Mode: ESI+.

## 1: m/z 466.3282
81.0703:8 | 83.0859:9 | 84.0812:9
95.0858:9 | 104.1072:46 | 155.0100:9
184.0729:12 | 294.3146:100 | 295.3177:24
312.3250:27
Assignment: Low-mass fragments fit 104.1072 C5H14NO+, 95.0858 C7H11+, 84.0812 C5H10N+, 83.0859 C6H11+, 81.0703 C6H9+. Often a marker: 104.1072 (choline); isomers are possible. No formula scored well. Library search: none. Elutes at 1051 s.

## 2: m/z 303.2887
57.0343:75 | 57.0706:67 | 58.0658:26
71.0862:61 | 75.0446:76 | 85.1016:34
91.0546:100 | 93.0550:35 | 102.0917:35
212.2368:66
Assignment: Low-mass fragments fit 102.0917 C5H12NO+, 93.0550 C3H9O3+, 91.0546 C7H7+, 85.1016 C6H13+, 75.0446 C3H7O2+, 71.0862 C5H11+. Often a marker: 91.0546 (benzyl or tropylium); isomers are possible. No formula scored well. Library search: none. Elutes at 1070 s.

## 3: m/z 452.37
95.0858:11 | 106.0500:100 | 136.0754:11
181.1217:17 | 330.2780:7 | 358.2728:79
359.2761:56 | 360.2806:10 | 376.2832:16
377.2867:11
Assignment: Low-mass fragments fit 106.0500 C3H8NO3+, 95.0858 C7H11+. No formula scored well. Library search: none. Elutes at 1086 s.

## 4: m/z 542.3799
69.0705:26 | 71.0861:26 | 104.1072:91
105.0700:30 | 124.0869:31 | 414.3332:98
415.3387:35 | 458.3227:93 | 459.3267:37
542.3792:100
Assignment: Low-mass fragments fit 124.0869 C6H10N3+, 105.0700 C8H9+, 104.1072 C5H14NO+, 71.0861 C5H11+, 69.0705 C5H9+. Often a marker: 104.1072 (choline); isomers are possible. No formula scored well. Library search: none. Elutes at 1113 s.

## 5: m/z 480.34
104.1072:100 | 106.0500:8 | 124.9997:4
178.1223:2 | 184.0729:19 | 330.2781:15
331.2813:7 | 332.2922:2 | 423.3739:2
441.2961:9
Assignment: Low-mass fragments fit 106.0500 C3H8NO3+, 104.1072 C5H14NO+. Often a marker: 104.1072 (choline); isomers are possible. No formula scored well. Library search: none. Elutes at 1074 s.

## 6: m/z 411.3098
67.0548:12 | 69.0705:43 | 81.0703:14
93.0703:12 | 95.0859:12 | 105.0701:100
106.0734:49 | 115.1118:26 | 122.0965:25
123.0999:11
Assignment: Low-mass fragments fit 122.0965 C8H12N+, 115.1118 C7H15O+, 105.0701 C8H9+, 95.0859 C7H11+, 93.0703 C7H9+, 81.0703 C6H9+, 69.0705 C5H9+, 67.0548 C5H7+. No formula scored well. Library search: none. Elutes at 1101 s.

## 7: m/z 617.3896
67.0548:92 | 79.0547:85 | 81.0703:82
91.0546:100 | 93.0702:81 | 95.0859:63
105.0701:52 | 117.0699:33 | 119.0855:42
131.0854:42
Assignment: Low-mass fragments fit 131.0854 C10H11+, 119.0855 C9H11+, 117.0699 C9H9+, 105.0701 C8H9+, 95.0859 C7H11+, 93.0702 C7H9+, 91.0546 C7H7+, 81.0703 C6H9+, 79.0547 C6H7+, 67.0548 C5H7+. Often a marker: 91.0546 (benzyl or tropylium); isomers are possible. No formula scored well. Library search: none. Elutes at 1078 s.

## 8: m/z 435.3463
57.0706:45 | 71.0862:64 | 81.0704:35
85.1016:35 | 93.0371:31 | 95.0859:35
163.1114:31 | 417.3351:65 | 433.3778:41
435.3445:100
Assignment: Low-mass fragments fit 95.0859 C7H11+, 85.1016 C6H13+, 81.0704 C6H9+, 71.0862 C5H11+. No formula scored well. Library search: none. Elutes at 1098 s.

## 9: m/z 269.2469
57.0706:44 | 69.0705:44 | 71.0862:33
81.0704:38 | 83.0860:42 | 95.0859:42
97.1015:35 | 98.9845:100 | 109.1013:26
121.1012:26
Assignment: Low-mass fragments fit 109.1013 C8H13+, 97.1015 C7H13+, 95.0859 C7H11+, 83.0860 C6H11+, 81.0704 C6H9+, 71.0862 C5H11+, 69.0705 C5H9+. No formula scored well. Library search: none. Elutes at 1051 s.

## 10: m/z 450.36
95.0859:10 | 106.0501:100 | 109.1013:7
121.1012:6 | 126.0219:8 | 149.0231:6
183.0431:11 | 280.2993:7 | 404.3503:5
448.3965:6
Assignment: Low-mass fragments fit 121.1012 C9H13+, 109.1013 C8H13+, 106.0501 C3H8NO3+, 95.0859 C7H11+. No formula scored well. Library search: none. Elutes at 1067 s.

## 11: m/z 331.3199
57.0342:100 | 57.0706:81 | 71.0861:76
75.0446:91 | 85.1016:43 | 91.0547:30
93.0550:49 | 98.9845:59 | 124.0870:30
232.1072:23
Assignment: Low-mass fragments fit 124.0870 C6H10N3+, 93.0550 C3H9O3+, 91.0547 C7H7+, 85.1016 C6H13+, 75.0446 C3H7O2+, 71.0861 C5H11+. Often a marker: 91.0547 (benzyl or tropylium); isomers are possible. No formula scored well. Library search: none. Elutes at 1064 s.

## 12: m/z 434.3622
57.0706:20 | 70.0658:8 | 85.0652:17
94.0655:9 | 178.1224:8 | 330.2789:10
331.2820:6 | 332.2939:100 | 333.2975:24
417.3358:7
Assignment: Low-mass fragments fit 94.0655 C6H8N+, 85.0652 C5H9O+, 70.0658 C4H8N+. No formula scored well. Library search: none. Elutes at 1051 s.

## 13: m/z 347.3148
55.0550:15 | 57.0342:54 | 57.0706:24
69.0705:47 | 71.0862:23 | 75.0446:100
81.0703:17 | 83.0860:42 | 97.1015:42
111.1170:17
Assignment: Low-mass fragments fit 111.1170 C8H15+, 97.1015 C7H13+, 83.0860 C6H11+, 81.0703 C6H9+, 75.0446 C3H7O2+, 71.0862 C5H11+, 69.0705 C5H9+. No formula scored well. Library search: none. Elutes at 1046 s.

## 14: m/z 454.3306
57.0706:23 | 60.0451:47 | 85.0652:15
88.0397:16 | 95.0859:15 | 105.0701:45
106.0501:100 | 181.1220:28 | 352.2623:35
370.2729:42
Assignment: Low-mass fragments fit 106.0501 C3H8NO3+, 105.0701 C8H9+, 95.0859 C7H11+, 88.0397 C3H6NO2+, 85.0652 C5H9O+, 60.0451 C2H6NO+. No formula scored well. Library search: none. Elutes at 1101 s.

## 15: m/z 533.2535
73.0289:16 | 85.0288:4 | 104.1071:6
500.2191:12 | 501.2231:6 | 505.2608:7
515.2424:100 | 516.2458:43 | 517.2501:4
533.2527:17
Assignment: Low-mass fragments fit 104.1071 C5H14NO+, 73.0289 C3H5O2+. No formula scored well. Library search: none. Elutes at 1101 s.

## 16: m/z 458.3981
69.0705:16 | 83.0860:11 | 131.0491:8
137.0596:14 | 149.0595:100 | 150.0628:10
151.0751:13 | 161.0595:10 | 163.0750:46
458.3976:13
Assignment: Low-mass fragments fit 131.0491 C9H7O+, 83.0860 C6H11+, 69.0705 C5H9+. No formula scored well. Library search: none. Elutes at 1075 s.

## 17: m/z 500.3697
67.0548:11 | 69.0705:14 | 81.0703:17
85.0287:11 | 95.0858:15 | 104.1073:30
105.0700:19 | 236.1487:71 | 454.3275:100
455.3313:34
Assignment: Low-mass fragments fit 105.0700 C8H9+, 104.1073 C5H14NO+, 95.0858 C7H11+, 85.0287 C4H5O2+, 81.0703 C6H9+, 69.0705 C5H9+, 67.0548 C5H7+. Often a marker: 104.1073 (choline); isomers are possible. No formula scored well. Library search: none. Elutes at 1076 s.

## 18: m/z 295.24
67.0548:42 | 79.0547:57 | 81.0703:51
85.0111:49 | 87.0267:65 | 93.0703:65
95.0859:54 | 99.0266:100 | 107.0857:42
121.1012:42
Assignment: Low-mass fragments fit 121.1012 C9H13+, 107.0857 C8H11+, 95.0859 C7H11+, 93.0703 C7H9+, 81.0703 C6H9+, 79.0547 C6H7+, 67.0548 C5H7+. No formula scored well. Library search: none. Elutes at 1063 s.

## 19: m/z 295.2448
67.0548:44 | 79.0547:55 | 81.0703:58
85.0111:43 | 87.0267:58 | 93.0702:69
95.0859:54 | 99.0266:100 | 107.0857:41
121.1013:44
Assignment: Low-mass fragments fit 121.1013 C9H13+, 107.0857 C8H11+, 95.0859 C7H11+, 93.0702 C7H9+, 81.0703 C6H9+, 79.0547 C6H7+, 67.0548 C5H7+. No formula scored well. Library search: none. Elutes at 1095 s.

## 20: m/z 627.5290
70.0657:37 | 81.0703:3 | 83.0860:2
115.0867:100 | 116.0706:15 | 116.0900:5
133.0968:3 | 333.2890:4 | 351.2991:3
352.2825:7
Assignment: Low-mass fragments fit 116.0706 C5H10NO2+, 115.0867 C5H11N2O+, 70.0657 C4H8N+. Often a marker: 70.0657 (proline immonium); isomers are possible. No formula scored well. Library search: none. Elutes at 1065 s.

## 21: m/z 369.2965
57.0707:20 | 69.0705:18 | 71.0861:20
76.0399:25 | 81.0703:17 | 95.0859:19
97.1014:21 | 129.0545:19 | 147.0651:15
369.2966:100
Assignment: Low-mass fragments fit 129.0545 C6H9O3+, 97.1014 C7H13+, 95.0859 C7H11+, 81.0703 C6H9+, 76.0399 C2H6NO2+, 71.0861 C5H11+, 69.0705 C5H9+. No formula scored well. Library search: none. Elutes at 1046 s.

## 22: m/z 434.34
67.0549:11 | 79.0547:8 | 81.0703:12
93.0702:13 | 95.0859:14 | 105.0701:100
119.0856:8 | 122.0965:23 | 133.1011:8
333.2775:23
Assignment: Low-mass fragments fit 133.1011 C10H13+, 122.0965 C8H12N+, 119.0856 C9H11+, 105.0701 C8H9+, 95.0859 C7H11+, 93.0702 C7H9+, 81.0703 C6H9+, 79.0547 C6H7+, 67.0549 C5H7+. No formula scored well. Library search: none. Elutes at 1116 s.

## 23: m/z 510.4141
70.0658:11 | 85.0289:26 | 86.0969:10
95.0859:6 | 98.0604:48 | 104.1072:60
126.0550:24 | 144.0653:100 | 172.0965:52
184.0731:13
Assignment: Low-mass fragments fit 126.0550 C6H8NO2+, 104.1072 C5H14NO+, 98.0604 C5H8NO+, 95.0859 C7H11+, 86.0969 C5H12N+, 85.0289 C4H5O2+, 70.0658 C4H8N+. Often a marker: 104.1072 (choline); isomers are possible. No formula scored well. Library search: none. Elutes at 1094 s.

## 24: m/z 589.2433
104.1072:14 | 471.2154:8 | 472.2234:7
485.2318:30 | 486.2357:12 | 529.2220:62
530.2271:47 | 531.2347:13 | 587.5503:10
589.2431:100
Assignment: Low-mass fragments fit 104.1072 C5H14NO+. Often a marker: 104.1072 (choline); isomers are possible. No formula scored well. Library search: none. Elutes at 1064 s.

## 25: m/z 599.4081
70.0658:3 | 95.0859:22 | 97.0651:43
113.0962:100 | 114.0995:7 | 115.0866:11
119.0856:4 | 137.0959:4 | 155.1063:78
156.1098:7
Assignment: Low-mass fragments fit 115.0866 C5H11N2O+, 113.0962 C7H13O+, 97.0651 C6H9O+, 95.0859 C7H11+. No formula scored well. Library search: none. Elutes at 1086 s.

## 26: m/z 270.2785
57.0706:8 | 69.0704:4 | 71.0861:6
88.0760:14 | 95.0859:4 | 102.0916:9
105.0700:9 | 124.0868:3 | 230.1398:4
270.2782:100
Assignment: Low-mass fragments fit 102.0916 C5H12NO+, 88.0760 C4H10NO+, 71.0861 C5H11+, 69.0704 C5H9+. No formula scored well. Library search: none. Elutes at 1085 s.

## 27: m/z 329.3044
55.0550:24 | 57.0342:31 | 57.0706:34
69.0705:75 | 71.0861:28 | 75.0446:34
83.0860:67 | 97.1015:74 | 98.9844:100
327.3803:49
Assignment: Low-mass fragments fit 97.1015 C7H13+, 83.0860 C6H11+, 75.0446 C3H7O2+, 71.0861 C5H11+, 69.0705 C5H9+. No formula scored well. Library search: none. Elutes at 1110 s.

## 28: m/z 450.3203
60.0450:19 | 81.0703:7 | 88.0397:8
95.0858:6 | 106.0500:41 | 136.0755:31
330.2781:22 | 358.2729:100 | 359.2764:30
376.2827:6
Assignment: Low-mass fragments fit 106.0500 C3H8NO3+, 95.0858 C7H11+, 88.0397 C3H6NO2+, 81.0703 C6H9+, 60.0450 C2H6NO+. No formula scored well. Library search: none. Elutes at 1085 s.

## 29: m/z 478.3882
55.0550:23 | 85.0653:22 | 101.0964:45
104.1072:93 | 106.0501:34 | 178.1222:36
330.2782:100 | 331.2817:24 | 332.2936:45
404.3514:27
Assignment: Low-mass fragments fit 106.0501 C3H8NO3+, 104.1072 C5H14NO+, 101.0964 C6H13O+, 85.0653 C5H9O+. Often a marker: 104.1072 (choline); isomers are possible. No formula scored well. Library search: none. Elutes at 1068 s.

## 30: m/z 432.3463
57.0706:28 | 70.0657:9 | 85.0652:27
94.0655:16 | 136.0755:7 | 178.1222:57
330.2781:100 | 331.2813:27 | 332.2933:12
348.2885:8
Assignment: Low-mass fragments fit 94.0655 C6H8N+, 85.0652 C5H9O+, 70.0657 C4H8N+. No formula scored well. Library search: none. Elutes at 1057 s.

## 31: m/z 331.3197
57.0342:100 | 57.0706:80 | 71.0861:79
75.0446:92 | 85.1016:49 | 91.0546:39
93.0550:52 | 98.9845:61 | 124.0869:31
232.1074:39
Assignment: Low-mass fragments fit 124.0869 C6H10N3+, 93.0550 C3H9O3+, 91.0546 C7H7+, 85.1016 C6H13+, 75.0446 C3H7O2+, 71.0861 C5H11+. Often a marker: 91.0546 (benzyl or tropylium); isomers are possible. No formula scored well. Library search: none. Elutes at 1088 s.

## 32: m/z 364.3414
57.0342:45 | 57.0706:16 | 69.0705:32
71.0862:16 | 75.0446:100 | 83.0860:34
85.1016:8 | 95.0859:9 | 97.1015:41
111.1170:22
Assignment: Low-mass fragments fit 111.1170 C8H15+, 97.1015 C7H13+, 95.0859 C7H11+, 85.1016 C6H13+, 83.0860 C6H11+, 75.0446 C3H7O2+, 71.0862 C5H11+, 69.0705 C5H9+. No formula scored well. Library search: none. Elutes at 1050 s.

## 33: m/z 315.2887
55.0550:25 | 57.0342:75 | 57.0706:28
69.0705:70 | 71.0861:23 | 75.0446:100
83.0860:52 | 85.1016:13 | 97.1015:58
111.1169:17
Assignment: Low-mass fragments fit 111.1169 C8H15+, 97.1015 C7H13+, 85.1016 C6H13+, 83.0860 C6H11+, 75.0446 C3H7O2+, 71.0861 C5H11+, 69.0705 C5H9+. No formula scored well. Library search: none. Elutes at 1054 s.

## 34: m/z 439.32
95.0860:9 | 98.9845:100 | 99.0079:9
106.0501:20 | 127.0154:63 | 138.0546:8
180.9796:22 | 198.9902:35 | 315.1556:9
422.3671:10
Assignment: Low-mass fragments fit 106.0501 C3H8NO3+, 99.0079 C4H3O3+, 95.0860 C7H11+. No formula scored well. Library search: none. Elutes at 1091 s.

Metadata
Organism or sample type: Nostoc punctiforme
Mass spectrometer: Q Exactive
Preparation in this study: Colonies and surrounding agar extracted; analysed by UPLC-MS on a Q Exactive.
Sample metadata: genotype: wild type; extract: colony and surrounding agar; medium: BG11 agar (with nitrogen); strain: ATCC 29133 (PCC 73102)
Project: Nostoc punctiforme ATCC 29133
